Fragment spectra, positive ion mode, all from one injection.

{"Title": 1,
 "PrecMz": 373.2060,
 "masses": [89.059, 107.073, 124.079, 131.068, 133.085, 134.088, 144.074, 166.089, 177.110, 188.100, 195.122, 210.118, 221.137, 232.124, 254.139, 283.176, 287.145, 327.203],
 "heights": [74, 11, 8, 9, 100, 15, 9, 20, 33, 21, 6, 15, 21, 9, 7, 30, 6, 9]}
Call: Ion formula probably C15H33O10+. This scan alone may not settle the call. Confidence 0.75. tR 3.1 min.
Annotated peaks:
89.059 C4H9O2+
133.085 C6H13O3+
177.110 C8H17O4+
195.122 C8H19O5+
221.137 C10H21O5+
283.176 C12H27O7+ loss of C3H6O3
327.203 C14H31O8+ loss of CH2O2

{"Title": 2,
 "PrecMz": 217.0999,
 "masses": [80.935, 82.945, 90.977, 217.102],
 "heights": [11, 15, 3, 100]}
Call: Reads as inorganic or metal-containing ion. This scan alone may not settle the call. Confidence 0.78. tR 9.6 min.

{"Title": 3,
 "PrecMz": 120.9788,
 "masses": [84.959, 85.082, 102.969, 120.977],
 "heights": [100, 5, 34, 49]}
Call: Reads as inorganic or metal-containing ion. This scan alone may not settle the call. Confidence 0.77. tR 4.3 min.

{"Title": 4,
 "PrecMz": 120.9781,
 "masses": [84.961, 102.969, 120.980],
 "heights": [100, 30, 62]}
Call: Reads as inorganic or metal-containing ion. This scan alone may not settle the call. Confidence 0.73. tR 3.2 min.

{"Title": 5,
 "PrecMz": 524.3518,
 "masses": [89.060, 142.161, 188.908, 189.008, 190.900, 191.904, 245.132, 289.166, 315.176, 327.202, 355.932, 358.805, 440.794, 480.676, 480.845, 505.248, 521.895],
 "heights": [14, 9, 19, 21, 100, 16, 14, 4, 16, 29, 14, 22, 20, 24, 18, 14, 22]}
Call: Small ions: 142.161 C9H20N+, 89.060 C4H9O2+. No formula scored well. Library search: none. tR 8.8 min.

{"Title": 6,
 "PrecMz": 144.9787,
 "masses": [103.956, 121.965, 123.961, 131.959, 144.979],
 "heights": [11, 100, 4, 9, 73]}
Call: Reads as inorganic or metal-containing ion. Confidence 0.80. tR 9.7 min.

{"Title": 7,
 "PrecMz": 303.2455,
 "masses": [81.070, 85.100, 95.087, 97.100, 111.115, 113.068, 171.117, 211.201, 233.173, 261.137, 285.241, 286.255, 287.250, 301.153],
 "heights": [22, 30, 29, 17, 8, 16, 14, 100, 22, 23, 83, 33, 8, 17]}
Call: Small ions: 97.100 C7H13+, 95.087 C7H11+, 85.100 C6H13+. No formula scored well. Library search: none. tR 6.4 min.

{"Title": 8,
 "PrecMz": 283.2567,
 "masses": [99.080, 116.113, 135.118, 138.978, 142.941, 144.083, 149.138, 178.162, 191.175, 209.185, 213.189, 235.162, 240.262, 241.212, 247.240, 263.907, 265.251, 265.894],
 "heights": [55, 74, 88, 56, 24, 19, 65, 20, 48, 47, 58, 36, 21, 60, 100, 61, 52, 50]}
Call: Precursor loses C3H6 to 241.212. No formula scored well. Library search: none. tR 7.8 min.

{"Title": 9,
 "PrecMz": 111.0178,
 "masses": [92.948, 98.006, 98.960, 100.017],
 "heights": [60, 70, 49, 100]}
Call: Reads as inorganic or metal-containing ion. This scan alone may not settle the call. Confidence 0.71. tR 7.9 min.

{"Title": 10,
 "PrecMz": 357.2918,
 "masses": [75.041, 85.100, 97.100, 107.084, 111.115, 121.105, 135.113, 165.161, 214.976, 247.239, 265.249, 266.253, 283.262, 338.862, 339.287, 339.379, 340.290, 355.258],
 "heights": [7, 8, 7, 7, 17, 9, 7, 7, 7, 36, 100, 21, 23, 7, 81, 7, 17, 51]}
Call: Small ions: 111.115 C8H15+, 97.100 C7H13+, 85.100 C6H13+. No formula scored well. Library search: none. tR 7.3 min.

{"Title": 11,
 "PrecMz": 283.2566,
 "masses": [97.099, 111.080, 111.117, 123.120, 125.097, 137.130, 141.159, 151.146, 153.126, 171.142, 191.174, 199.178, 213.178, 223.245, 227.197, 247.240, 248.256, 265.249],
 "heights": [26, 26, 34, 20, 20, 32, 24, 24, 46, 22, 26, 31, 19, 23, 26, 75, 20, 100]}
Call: No formula scored well. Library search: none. tR 7.7 min.

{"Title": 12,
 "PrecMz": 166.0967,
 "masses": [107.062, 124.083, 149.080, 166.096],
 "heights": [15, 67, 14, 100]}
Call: Ion formula C8H12N3O+; adduct and structure open. This scan alone may not settle the call. tR 9.7 min.

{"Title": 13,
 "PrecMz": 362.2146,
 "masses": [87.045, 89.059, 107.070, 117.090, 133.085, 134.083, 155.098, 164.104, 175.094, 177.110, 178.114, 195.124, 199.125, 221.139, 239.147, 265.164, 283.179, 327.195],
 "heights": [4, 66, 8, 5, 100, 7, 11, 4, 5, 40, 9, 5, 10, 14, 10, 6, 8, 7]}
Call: Small ions: 107.070 C4H11O3+, 89.059 C4H9O2+. Often a marker: 89.059 (polyethylene glycol unit); isomers are possible. No formula scored well. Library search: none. tR 3.1 min.

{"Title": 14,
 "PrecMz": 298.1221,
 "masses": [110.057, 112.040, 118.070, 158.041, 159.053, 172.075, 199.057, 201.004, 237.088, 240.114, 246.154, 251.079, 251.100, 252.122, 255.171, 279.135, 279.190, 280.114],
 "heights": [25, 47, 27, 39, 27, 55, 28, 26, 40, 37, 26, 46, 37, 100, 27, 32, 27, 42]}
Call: Small ions: 112.040 C5H6NO2+. No formula scored well. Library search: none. tR 3.3 min.

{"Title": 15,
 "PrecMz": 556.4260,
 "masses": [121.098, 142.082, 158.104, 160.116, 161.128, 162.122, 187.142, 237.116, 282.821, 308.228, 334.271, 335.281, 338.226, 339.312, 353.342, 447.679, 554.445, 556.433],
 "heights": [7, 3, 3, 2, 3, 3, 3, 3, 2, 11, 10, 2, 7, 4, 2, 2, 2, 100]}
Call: Precursor loses C8H13NO5 to 353.342. Small ions: 162.122 C6H16N3O2+. No formula scored well. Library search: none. tR 8.2 min.

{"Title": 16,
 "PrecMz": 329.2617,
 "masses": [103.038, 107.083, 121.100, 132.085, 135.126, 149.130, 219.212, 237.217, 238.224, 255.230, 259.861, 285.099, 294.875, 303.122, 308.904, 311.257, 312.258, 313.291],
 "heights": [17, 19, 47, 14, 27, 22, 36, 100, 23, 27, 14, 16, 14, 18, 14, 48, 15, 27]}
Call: Small ions: 103.038 C4H7O3+. No formula scored well. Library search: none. tR 6.6 min.

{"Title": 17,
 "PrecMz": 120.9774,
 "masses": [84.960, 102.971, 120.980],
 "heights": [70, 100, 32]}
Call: Reads as inorganic or metal-containing ion. This scan alone may not settle the call. Confidence 0.73. tR 4.5 min.

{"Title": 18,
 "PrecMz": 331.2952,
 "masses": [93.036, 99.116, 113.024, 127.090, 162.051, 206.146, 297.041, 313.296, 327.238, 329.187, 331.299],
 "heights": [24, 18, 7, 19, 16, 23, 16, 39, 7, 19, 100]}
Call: Small ions: 113.024 C5H5O3+, 99.116 C7H15+. No formula scored well. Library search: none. tR 7.8 min.

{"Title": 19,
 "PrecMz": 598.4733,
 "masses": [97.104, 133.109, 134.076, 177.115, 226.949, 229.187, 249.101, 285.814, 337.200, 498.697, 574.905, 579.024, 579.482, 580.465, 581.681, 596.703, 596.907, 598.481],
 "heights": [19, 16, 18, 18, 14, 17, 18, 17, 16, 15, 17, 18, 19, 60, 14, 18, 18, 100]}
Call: Precursor loses H2O to 580.465. No formula scored well. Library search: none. tR 8.5 min.

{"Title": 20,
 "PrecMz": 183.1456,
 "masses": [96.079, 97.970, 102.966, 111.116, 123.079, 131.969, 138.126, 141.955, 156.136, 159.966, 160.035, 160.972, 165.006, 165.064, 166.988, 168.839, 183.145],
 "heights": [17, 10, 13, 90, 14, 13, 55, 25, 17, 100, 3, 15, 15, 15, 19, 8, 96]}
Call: Precursor loses HCN to 156.136. No formula scored well. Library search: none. tR 4.3 min.

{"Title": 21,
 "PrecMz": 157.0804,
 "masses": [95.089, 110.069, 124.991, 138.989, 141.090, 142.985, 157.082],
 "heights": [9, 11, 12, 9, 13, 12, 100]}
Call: Ion formula probably C7H13N2S+. This scan alone may not settle the call. tR 2.6 min.

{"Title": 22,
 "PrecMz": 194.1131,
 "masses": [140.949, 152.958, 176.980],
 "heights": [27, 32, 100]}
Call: Reads as inorganic or metal-containing ion. This scan alone may not settle the call. Confidence 0.78. tR 5.0 min.

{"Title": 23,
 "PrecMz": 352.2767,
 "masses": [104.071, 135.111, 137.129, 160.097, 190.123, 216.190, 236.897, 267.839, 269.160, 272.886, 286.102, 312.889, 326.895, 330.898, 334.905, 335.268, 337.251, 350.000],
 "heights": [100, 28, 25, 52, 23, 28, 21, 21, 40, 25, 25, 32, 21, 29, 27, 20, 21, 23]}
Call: Small ions: 135.111 C5H15N2O2+, 104.071 C4H10NO2+. No formula scored well. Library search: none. tR 5.1 min.

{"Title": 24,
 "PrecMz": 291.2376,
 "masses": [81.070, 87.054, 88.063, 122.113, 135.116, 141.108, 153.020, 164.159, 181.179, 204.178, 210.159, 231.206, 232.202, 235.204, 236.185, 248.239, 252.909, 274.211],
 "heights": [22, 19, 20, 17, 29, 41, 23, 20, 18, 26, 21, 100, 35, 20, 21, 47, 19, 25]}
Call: Precursor loses NH3 to 274.211. Small ions: 87.054 C3H7N2O+. No formula scored well. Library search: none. tR 5.7 min.

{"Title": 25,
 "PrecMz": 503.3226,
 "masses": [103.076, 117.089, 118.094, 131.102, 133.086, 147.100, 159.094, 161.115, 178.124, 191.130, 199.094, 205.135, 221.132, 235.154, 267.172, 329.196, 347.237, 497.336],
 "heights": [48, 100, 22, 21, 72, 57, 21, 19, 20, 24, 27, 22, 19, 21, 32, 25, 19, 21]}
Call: Ion formula probably C24H48NaO9+. This ion alone may not settle the call. Confidence 0.64. tR 5.6 min.
Annotated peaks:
103.076 C5H11O2+
117.089 C6H13O2+
133.086 C6H13O3+
147.100 C7H15O3+
161.115 C8H17O3+
191.130 C9H19O4+
199.094 C8H16NaO4+
235.154 C11H23O5+
329.196 C15H30NaO6+

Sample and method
Species: Homo sapiens
Instrument: maXis
Run details: material: facial skin swab; method: C18 reverse phase, ESI positive, maXis; clinical group: healthy; extract: ethanol-water 1:1
Title: Shiseido skin samples
Accession: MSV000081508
